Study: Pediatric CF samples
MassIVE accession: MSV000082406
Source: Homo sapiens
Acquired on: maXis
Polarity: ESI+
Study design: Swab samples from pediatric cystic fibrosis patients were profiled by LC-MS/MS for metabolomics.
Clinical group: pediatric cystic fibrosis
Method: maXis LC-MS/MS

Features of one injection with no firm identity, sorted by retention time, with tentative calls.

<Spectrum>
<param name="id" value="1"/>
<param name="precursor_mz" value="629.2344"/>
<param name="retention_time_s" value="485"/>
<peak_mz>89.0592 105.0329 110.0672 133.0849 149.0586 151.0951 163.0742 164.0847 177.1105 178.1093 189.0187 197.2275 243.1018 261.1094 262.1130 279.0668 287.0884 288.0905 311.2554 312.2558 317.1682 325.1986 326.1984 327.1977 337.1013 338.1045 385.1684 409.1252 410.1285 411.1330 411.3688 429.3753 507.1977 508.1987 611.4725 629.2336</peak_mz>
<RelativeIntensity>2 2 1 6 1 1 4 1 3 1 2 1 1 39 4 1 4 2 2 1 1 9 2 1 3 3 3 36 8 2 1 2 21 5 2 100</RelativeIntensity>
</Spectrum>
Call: Tentative composition C34H38NaO10+.
Peaks: 629.2336: C34H38NaO10+ (precursor); 287.0884: C14H16NaO5+; 261.1094: C13H18NaO4+; 163.0742: C10H11O2+; 105.0329: C7H5O+

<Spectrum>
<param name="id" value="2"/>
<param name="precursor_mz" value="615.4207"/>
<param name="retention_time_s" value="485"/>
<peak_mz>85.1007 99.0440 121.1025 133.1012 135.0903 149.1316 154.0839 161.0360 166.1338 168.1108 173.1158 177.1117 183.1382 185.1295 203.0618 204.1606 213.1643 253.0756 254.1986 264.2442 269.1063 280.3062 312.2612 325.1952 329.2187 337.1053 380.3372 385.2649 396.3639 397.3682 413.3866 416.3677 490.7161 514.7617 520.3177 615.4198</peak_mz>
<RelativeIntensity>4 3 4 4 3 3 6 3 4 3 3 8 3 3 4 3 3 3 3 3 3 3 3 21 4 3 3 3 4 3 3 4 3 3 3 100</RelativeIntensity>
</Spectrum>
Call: Tentative composition C35H60NaO7+. This scan alone may not settle the call.

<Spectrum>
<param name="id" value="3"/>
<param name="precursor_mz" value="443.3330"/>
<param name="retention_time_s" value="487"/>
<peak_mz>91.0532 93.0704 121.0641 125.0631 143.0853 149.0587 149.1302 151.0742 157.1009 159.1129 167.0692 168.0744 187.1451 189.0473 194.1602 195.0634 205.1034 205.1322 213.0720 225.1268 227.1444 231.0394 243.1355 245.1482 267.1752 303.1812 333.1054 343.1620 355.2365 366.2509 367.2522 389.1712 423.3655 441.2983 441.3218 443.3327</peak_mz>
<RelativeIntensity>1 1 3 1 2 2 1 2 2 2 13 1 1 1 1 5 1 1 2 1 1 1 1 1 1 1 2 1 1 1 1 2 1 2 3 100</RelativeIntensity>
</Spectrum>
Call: Small ions: 157.1009 C12H13+, 143.0853 C11H11+, 93.0704 C7H9+, 91.0532 C7H7+. Formula: undetermined. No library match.

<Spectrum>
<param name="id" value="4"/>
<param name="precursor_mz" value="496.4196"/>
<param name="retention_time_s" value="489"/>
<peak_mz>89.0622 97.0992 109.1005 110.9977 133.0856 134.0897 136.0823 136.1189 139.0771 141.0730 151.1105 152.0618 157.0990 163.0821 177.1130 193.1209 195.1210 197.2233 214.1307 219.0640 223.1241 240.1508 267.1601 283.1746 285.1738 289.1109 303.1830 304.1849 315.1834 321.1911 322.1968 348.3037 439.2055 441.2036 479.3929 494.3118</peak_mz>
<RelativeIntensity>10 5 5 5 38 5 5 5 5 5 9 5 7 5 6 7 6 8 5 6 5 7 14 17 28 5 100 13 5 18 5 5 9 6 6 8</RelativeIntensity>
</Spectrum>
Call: C26H58NO7+; most likely C26H54O7 as [M+NH4]+. No structure assigned. Much of the strong signal is not assigned to this ion.

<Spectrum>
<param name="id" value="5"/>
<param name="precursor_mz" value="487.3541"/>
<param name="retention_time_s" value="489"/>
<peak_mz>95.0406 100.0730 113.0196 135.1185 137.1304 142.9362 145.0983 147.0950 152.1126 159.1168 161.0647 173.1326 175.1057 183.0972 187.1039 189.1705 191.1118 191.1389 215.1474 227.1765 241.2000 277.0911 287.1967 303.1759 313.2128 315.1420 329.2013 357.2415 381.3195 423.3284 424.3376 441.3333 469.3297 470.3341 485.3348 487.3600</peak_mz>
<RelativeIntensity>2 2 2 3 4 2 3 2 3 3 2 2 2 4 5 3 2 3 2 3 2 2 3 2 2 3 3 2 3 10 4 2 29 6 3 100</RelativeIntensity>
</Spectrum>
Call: Small ions: 173.1326 C13H17+, 159.1168 C12H15+. Formula: undetermined. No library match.

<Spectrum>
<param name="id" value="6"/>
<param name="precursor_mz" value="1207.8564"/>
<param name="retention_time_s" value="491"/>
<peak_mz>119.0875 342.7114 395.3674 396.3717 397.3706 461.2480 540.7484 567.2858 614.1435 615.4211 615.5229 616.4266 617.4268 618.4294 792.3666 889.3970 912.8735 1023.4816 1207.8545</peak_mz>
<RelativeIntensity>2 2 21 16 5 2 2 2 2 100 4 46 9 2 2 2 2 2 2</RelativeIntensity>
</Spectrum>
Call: Tentative composition C70H120NaO14+. Another ion of the same compound would help confirm this. Much of the strong signal is not assigned to this ion.

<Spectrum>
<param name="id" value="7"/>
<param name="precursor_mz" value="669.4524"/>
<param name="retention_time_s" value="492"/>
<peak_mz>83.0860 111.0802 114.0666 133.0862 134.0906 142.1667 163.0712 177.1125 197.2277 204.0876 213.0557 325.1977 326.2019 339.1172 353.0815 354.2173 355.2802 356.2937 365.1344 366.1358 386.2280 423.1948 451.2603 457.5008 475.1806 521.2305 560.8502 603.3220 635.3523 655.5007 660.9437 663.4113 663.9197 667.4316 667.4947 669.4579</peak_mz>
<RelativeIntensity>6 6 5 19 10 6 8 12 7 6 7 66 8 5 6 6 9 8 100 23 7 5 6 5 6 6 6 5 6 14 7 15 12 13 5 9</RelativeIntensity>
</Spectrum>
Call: Small ions: 133.0862 C6H13O3+, 111.0802 C7H11O+, 83.0860 C6H11+. Possible markers: 133.0862 (polyethylene glycol unit). Formula: undetermined. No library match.

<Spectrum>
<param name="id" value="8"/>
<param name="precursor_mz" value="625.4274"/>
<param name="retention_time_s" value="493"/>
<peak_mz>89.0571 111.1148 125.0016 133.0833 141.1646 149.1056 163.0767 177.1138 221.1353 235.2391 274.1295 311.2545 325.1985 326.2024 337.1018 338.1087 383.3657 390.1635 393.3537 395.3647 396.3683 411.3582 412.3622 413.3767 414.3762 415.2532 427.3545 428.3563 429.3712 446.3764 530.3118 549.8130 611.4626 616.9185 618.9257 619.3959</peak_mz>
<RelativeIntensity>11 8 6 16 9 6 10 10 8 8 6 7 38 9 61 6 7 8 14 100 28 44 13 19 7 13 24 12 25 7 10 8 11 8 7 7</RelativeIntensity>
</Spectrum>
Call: Tentative composition C35H61O9+. This scan alone may not settle the call.
